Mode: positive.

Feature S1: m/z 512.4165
[512.420, 100] (precursor)
[327.204, 37] (C14H31O8+)
[133.088, 10]
[477.387, 9]
[495.409, 8]
[89.061, 7] (C4H9O2+)
[236.150, 6] (C10H22NO5+)
[100.111, 6]
[184.073, 5] (C9H12O4+•)
[449.406, 4]
[459.396, 3]
[333.169, 3]
[221.138, 2] (C10H21O5+)
[235.153, 2]
[88.112, 1]
[186.081, 1]
[495.380, 1]
[492.764, 1]
[441.371, 1]
[413.195, 1]
[333.136, 1]
[327.306, 1]
[321.209, 1]
[279.231, 1]
[237.151, 1]
ID: Likely formula C26H54O8 ([M+NH4]+, ion C26H58NO8+). A better scan would help confirm this. RT = 2.3 min.
Ranked candidates for C26H54O8 [M+NH4]+: Dodecylheptaglycol, CCCCCCCCCCCCOCCOCCOCCOCCOCCOCCOCCO, p=0.34 | none of these, p=0.66

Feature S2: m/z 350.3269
[151.097, 100] (C6H15O4+)
[333.301, 39] (C19H41O4+ (NH3 lost))
[350.327, 39] (precursor)
[89.061, 23]
[133.087, 10]
[107.072, 1]
ID: Tentatively 2-[2-(2-tridecoxyethoxy)ethoxy]ethanol, CCCCCCCCCCCCCOCCOCCOCCO or a related isomer (C19H40O4, [M+NH4]+). RT = 2.2 min.
Ranked candidates for C19H40O4 [M+NH4]+: 2-[2-(2-tridecoxyethoxy)ethoxy]ethanol, CCCCCCCCCCCCCOCCOCCOCCO, p=0.51 | none of these, p=0.49

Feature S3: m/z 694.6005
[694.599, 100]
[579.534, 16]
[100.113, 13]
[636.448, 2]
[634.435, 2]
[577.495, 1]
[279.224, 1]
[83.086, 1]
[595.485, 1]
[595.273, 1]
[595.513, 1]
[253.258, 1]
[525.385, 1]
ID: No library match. Tentative formulas, best first: C42H80NO6+ (66% of fragment height). By mass alone: 100.113 C6H14N+, 83.086 C6H11+. RT = 2.4 min

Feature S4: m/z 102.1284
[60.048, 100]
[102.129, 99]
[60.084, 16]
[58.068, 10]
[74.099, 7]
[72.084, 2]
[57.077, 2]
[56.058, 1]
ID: Ion formula probably C6H16N+. RT = 2.3 min

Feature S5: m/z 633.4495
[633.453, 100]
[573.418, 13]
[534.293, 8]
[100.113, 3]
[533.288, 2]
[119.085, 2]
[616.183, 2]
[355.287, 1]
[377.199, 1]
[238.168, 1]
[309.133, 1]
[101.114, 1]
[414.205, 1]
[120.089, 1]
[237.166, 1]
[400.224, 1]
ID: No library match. No confident formula. By mass alone: 119.085 C9H11+, 100.113 C6H14N+. RT = 2.3 min

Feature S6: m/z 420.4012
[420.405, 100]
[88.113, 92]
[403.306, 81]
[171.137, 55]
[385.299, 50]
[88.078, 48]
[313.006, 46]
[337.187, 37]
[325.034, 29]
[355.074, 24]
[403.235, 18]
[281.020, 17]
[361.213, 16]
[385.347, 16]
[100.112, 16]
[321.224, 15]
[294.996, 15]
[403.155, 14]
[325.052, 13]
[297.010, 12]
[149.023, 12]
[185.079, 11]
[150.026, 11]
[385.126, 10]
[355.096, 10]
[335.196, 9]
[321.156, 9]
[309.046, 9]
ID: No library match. No confident formula. By mass alone: 100.112 C6H14N+, 88.113 C5H14N+. RT = 2.3 min

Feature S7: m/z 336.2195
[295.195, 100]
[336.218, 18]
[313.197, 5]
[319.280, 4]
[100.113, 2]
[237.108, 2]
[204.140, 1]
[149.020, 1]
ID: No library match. Tentative formulas, best first: C19H31ClN3+ (66% of fragment height); C16H34NO4S+ (66% of fragment height). RT = 2.2 min

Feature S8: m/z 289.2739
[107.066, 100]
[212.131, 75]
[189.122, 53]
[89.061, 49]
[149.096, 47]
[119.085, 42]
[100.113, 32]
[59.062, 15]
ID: Ion formula probably C17H37O3+. A better scan would help confirm this. RT = 2.3 min

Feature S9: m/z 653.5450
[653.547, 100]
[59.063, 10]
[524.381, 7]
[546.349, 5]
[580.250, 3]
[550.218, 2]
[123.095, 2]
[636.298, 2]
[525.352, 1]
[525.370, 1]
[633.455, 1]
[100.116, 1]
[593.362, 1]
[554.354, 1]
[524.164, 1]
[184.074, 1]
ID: Ion formula C38H73N2O6+; adduct and structure open. This ion alone may not settle the call. RT = 2.4 min

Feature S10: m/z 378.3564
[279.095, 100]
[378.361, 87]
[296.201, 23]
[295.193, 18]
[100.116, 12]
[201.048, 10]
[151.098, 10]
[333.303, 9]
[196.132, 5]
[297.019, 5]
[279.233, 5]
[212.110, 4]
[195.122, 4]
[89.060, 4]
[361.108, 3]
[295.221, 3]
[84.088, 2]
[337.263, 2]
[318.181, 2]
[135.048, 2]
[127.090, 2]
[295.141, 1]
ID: Ion formula probably C21H48NO4+. The call may need more than this one scan. RT = 2.2 min

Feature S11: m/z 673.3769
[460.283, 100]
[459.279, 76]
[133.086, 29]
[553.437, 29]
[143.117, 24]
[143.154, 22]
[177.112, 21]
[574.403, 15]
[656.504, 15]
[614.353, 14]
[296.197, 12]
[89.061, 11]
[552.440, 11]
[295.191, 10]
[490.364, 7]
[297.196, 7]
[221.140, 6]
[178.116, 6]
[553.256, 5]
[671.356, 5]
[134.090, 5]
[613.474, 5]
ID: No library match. No confident formula. By mass alone: 143.154 C8H19N2+, 89.061 C4H9O2+. RT = 2.2 min

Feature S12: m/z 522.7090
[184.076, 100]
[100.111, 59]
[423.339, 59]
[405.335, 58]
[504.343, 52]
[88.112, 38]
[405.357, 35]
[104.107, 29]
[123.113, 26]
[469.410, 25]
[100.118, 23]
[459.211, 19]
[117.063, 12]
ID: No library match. No confident formula. By mass alone: 104.107 C5H14NO+, 88.112 C5H14N+. RT = 2.4 min

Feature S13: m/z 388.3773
[100.113, 100] (C6H14N+)
[388.380, 78] (precursor)
[371.312, 15]
[83.086, 9] (C6H11+)
[371.225, 9]
[129.056, 8]
[259.188, 4]
[147.063, 4]
[133.087, 4]
[328.082, 2]
[328.238, 2]
[370.306, 2]
[89.059, 2]
[281.255, 2]
[101.060, 1]
[353.309, 1]
[191.009, 1]
[317.331, 1]
[111.040, 1]
[157.064, 1]
[55.061, 1]
ID: Ion formula probably C23H50NO3+. RT = 2.3 min

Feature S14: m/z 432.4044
[432.405, 100] (precursor)
[100.113, 45] (C6H14N+)
[415.214, 17]
[119.087, 9] (C9H11+)
[135.081, 4] (C9H11O+)
[83.087, 4]
[281.140, 2]
[415.255, 1]
[55.057, 1]
[295.195, 1]
[147.064, 1]
[397.288, 1]
[129.063, 1]
[107.085, 1]
ID: Ion formula probably C25H54NO4+. RT = 2.2 min

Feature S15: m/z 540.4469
[540.447, 100] (precursor)
[327.202, 54] (C14H31O8+)
[133.086, 14]
[523.419, 10] (C28H59O8+ (NH3 lost))
[177.112, 7]
[89.061, 7]
[283.176, 2] (C12H27O7+)
[221.137, 2]
[239.148, 2]
[538.723, 1]
[309.191, 1]
[326.169, 1]
ID: Likely formula C28H58O8 ([M+NH4]+, ion C28H62NO8+). RT = 2.3 min.
Ranked candidates for C28H58O8 [M+NH4]+: CCCCCCCCCCCCCCOCCOCCOCCOCCOCCOCCOCCO, p=0.26 | CCCCCCCCCCCCC(C)OCCOCCOCCOCCOCCOCCOCCO (in silico), p=0.06 | none of these, p=0.68

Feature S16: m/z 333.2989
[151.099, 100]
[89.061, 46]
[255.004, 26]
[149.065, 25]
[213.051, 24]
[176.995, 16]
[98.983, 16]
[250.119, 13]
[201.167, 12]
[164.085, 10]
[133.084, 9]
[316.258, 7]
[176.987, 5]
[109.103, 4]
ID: Ion formula C19H41O4+; adduct and structure open. A better scan would help confirm this. RT = 2.2 min

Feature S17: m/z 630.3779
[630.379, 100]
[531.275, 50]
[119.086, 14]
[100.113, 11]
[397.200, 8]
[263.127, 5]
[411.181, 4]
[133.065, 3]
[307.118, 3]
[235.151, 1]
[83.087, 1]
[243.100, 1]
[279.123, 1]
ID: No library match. Tentative formulas, best first: C39H52NO6+ (89% of fragment height); C32H57NO9P+ (97% of fragment height). By mass alone: 119.086 C9H11+, 100.113 C6H14N+. RT = 2.4 min

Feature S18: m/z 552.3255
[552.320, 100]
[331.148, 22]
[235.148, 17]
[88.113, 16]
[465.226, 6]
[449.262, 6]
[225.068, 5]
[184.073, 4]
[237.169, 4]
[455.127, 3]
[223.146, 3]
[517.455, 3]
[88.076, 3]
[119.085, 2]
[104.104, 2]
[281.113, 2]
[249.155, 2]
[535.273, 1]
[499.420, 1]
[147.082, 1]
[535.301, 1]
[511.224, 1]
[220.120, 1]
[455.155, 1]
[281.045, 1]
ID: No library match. No confident formula. By mass alone: 88.113 C5H14N+, 88.076 C4H10NO+. RT = 2.4 min

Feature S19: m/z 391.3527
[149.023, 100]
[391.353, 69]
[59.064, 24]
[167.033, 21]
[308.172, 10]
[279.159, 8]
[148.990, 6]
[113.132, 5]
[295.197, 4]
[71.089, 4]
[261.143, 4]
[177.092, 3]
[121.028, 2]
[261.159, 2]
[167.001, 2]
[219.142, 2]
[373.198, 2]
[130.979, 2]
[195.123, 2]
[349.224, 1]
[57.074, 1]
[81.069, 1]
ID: Ion formula C21H47N2O4+; adduct and structure open. This ion alone may not settle the call. RT = 2.2 min

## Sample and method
Sample origin: Homo sapiens
Sample metadata: method: reversed-phase LC-MS, positive mode, QTOF; material: plasma; treatment: rest; clinical group: scleroderma, low risk of PAH
Data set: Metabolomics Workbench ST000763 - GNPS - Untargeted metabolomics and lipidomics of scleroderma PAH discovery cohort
